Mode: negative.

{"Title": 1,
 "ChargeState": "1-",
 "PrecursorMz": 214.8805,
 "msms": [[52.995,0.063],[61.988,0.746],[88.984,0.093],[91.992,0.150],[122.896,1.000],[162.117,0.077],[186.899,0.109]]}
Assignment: Likely inorganic or metal-containing ion. (p = 0.80). Retention 31.8 min. Energy setting: 53.

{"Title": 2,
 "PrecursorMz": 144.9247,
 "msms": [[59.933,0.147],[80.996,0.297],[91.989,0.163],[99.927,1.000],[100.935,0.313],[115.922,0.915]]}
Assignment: Likely inorganic or metal-containing ion. (p = 0.80) The spectrum may be mixed. Retention 31.9 min. Energy setting: 53.

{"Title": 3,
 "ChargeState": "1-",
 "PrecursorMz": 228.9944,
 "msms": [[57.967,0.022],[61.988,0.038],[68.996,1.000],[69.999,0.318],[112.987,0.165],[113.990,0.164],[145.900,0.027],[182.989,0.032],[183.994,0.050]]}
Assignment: Ion formula C4H3F6O4-; adduct and structure open. Likely class: Organooxygen compounds. This scan alone may not settle the call. (p = 0.97). Retention 31.9 min. Energy setting: 53.

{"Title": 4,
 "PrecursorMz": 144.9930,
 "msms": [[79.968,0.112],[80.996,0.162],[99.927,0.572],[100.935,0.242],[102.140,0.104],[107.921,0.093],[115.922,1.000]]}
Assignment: Likely inorganic or metal-containing ion. (p = 0.80) The spectrum may be mixed. Retention 31.9 min. Energy setting: 53.

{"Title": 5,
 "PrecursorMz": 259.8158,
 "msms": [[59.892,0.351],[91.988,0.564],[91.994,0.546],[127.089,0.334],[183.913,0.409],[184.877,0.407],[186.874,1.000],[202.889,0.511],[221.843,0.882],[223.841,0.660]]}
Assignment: Likely inorganic or metal-containing ion. (p = 0.80). Retention 31.9 min. Energy setting: 53.

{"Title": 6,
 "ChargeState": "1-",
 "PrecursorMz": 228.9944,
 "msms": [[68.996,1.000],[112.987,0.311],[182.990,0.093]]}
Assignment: Best ion formula, uncertain: C4H3F6O4-. (p = 0.84). Retention 31.9 min. Energy setting: 53.

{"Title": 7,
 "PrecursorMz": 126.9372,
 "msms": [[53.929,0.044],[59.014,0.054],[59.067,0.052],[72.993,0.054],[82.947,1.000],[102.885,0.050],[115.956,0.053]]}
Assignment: Mass differences fit CO2 to 82.947. Retention 32.0 min. Energy setting: 53.

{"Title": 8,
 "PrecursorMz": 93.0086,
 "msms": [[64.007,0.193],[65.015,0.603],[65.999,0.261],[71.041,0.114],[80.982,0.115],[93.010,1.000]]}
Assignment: Mass differences fit HCN to 65.999, CO to 65.015. The spectrum may be mixed. Retention 32.0 min. Energy setting: 53.

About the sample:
Mass spectrometer: Thermo Q Exactive Orbitrap
Preparation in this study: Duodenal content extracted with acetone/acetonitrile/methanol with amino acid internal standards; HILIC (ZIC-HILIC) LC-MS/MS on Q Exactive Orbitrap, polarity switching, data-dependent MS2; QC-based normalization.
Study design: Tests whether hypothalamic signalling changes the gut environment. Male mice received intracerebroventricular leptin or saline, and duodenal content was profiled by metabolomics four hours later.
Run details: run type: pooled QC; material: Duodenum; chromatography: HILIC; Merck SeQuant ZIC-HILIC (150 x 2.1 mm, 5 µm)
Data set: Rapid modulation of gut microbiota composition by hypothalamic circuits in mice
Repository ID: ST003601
